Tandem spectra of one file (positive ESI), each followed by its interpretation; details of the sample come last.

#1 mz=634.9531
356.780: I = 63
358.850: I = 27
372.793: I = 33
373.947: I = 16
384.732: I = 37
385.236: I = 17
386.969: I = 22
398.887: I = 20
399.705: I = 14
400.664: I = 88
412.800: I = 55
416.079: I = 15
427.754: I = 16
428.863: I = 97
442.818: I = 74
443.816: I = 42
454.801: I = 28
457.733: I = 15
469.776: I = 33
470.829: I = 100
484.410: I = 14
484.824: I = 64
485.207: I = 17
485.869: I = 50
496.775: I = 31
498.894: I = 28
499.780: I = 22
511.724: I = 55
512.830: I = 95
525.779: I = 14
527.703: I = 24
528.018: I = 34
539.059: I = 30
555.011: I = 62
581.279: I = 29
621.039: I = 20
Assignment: Reads as inorganic or metal-containing ion. RT = 2527 s

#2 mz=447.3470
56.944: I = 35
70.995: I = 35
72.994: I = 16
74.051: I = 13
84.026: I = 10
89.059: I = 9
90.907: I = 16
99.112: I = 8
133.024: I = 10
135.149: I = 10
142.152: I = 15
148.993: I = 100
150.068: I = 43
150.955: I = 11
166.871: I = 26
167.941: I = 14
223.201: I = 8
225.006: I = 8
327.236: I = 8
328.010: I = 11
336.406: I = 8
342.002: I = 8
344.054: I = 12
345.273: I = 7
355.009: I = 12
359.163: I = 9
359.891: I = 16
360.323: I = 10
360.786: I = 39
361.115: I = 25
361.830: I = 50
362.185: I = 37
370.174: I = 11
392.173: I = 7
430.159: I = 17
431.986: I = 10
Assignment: Best ion formula, uncertain: C28H47O4+. Much of the strong signal is not assigned to this ion. RT = 2527 s

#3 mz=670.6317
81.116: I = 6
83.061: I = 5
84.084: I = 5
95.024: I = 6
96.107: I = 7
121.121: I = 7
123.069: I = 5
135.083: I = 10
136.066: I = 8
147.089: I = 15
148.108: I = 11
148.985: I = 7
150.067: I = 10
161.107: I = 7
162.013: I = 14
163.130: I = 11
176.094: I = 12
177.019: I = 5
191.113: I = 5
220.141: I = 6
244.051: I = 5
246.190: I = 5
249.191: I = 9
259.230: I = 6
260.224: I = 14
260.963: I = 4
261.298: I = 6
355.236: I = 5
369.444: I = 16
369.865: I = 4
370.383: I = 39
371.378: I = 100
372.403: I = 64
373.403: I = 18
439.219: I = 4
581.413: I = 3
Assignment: No confident formula. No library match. RT = 2528 s

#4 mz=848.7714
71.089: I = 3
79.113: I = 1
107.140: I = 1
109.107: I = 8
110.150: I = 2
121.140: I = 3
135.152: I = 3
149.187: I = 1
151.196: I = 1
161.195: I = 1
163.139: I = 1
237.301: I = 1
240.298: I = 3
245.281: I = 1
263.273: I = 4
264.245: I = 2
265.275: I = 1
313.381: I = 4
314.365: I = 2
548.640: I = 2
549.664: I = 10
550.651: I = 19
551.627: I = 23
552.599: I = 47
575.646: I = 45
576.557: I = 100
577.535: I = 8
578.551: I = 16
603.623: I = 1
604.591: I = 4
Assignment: Best ion formula, uncertain: C53H102NO6+. RT = 2528 s

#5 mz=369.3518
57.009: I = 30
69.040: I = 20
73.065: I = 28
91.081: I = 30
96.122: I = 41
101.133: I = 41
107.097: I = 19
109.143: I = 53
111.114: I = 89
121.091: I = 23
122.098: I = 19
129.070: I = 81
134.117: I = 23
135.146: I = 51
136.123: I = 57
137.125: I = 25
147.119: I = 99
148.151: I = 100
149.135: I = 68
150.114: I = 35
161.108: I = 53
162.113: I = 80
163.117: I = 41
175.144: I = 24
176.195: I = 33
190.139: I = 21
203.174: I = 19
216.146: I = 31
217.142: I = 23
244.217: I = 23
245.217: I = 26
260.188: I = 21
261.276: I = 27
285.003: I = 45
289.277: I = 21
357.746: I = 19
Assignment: No confident formula. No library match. RT = 2528 s

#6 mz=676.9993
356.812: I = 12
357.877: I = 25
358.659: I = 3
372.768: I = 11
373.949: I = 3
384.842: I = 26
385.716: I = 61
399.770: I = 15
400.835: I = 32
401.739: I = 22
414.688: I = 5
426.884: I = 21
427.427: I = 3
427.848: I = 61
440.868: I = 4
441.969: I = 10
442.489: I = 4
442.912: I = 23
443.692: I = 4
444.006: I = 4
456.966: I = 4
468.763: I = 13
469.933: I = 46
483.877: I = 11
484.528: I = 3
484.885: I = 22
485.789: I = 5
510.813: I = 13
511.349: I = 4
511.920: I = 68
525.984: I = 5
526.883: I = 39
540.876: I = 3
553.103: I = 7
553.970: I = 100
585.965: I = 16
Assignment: Reads as inorganic or metal-containing ion. RT = 2528 s

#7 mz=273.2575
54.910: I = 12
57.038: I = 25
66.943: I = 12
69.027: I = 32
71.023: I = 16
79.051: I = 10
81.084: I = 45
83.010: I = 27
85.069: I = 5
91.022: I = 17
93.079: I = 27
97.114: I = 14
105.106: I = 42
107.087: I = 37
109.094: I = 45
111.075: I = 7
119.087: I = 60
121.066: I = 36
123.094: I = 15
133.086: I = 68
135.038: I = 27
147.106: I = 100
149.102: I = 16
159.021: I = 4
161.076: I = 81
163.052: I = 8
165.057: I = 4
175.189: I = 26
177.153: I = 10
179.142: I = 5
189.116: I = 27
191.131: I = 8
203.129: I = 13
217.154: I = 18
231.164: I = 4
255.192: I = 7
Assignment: Ion formula C20H33+; adduct and structure open. A better scan would help confirm this. Much of the strong signal is not assigned to this ion. RT = 2528 s

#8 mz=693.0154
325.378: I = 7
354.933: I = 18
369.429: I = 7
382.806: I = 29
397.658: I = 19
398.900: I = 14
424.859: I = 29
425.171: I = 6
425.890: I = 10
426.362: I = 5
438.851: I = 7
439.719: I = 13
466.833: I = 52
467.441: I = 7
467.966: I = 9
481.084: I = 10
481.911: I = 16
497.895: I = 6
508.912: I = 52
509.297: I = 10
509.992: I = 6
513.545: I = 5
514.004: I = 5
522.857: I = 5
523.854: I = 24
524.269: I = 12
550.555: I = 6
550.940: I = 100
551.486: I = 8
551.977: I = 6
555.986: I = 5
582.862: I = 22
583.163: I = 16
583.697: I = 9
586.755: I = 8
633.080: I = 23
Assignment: Reads as inorganic or metal-containing ion. RT = 2528 s

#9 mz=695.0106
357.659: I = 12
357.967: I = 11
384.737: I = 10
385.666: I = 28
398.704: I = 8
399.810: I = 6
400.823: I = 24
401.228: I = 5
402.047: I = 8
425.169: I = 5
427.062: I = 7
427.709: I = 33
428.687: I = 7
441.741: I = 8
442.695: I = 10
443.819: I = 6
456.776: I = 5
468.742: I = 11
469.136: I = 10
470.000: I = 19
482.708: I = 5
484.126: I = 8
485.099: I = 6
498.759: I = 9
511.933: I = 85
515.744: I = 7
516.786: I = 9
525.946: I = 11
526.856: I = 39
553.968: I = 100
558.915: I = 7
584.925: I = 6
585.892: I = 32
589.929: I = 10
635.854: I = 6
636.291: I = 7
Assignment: Reads as inorganic or metal-containing ion. RT = 2528 s

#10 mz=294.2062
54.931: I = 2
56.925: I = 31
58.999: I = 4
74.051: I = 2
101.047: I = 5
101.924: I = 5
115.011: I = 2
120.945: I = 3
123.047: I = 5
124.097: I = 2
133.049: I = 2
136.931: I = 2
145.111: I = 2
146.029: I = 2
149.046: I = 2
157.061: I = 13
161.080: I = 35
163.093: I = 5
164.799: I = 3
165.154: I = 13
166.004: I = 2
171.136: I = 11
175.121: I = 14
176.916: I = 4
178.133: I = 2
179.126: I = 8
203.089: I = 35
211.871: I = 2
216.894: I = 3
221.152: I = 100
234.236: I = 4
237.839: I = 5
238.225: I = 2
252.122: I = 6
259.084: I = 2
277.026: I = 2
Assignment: Ion formula C17H28NO3+; adduct and structure open. Much of the strong signal is not assigned to this ion. RT = 2528 s

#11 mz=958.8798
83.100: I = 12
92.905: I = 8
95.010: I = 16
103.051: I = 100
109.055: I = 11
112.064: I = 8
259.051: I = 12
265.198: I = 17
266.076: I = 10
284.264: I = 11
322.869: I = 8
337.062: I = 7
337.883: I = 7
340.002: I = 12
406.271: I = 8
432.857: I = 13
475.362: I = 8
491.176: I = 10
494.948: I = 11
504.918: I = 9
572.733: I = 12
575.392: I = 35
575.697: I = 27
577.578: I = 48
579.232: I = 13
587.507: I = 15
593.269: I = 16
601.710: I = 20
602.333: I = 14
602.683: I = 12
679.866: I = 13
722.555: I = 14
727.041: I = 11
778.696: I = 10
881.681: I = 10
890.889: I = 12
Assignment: Best ion formula, uncertain: C61H116NO6+. Much of the strong signal is not assigned to this ion. RT = 2528 s

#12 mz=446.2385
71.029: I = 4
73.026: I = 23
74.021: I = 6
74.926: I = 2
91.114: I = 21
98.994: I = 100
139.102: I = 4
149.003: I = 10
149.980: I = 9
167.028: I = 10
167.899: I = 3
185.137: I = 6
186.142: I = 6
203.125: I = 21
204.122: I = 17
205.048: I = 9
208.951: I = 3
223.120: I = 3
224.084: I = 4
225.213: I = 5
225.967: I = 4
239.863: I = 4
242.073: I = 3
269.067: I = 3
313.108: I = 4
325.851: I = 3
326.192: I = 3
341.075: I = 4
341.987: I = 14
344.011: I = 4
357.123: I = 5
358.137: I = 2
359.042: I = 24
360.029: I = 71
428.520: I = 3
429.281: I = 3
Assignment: Best ion formula, uncertain: C21H36NO9+. Much of the strong signal is not assigned to this ion. RT = 2528 s

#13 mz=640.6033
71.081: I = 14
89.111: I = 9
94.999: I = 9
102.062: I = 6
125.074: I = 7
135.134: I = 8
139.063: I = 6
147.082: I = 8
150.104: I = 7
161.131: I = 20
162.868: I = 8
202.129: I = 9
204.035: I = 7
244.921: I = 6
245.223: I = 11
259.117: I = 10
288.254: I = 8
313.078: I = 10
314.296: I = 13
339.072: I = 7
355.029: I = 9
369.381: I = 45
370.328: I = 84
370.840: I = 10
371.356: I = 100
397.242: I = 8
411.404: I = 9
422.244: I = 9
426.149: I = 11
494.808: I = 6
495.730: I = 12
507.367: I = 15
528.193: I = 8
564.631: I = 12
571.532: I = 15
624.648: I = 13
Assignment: Best ion formula, uncertain: C43H78NO2+. Much of the strong signal is not assigned to this ion. RT = 2529 s

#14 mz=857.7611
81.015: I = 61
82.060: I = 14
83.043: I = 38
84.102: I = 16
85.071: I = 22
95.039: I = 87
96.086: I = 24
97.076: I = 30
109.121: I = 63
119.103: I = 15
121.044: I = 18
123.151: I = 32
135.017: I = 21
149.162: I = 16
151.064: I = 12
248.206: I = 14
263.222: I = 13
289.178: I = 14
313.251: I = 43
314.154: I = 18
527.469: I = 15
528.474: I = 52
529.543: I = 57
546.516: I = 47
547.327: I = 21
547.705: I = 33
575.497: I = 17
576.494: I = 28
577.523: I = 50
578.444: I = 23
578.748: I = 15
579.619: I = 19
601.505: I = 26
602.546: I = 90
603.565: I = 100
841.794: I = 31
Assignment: Best ion formula, uncertain: C55H101O6+. A better scan would help confirm this. Much of the strong signal is not assigned to this ion. RT = 2529 s

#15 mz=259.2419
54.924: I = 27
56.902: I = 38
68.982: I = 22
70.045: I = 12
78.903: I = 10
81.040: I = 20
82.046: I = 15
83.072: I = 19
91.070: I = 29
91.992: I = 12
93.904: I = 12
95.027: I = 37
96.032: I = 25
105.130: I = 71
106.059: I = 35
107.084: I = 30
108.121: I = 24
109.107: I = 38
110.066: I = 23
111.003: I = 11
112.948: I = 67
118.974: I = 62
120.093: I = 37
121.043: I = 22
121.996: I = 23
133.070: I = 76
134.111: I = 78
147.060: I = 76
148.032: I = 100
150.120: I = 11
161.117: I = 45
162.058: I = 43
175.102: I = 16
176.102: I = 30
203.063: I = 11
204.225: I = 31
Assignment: Ion formula C19H31+; adduct and structure open. A better scan would help confirm this. Much of the strong signal is not assigned to this ion. RT = 2529 s

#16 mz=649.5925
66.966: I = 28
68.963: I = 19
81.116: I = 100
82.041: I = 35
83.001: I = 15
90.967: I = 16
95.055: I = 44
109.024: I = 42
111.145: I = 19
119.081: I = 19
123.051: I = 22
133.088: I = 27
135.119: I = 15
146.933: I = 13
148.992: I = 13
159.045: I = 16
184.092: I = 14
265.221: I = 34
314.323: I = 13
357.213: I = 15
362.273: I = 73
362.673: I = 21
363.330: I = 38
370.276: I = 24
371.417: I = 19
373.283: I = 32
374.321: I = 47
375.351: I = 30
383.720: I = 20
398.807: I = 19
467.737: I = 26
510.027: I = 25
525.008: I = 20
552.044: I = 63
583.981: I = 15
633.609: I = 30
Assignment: Ion formula C45H77O2+; adduct and structure open. A better scan would help confirm this. Much of the strong signal is not assigned to this ion. RT = 2529 s

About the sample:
Organism or sample type: Homo sapiens
MS platform: Orbitrap Eclipse
Study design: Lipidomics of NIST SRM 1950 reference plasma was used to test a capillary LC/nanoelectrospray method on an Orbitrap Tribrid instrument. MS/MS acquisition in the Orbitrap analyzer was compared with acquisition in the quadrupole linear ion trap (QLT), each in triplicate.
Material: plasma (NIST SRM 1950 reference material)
Method: MS/MS in quadrupole linear ion trap
Dataset: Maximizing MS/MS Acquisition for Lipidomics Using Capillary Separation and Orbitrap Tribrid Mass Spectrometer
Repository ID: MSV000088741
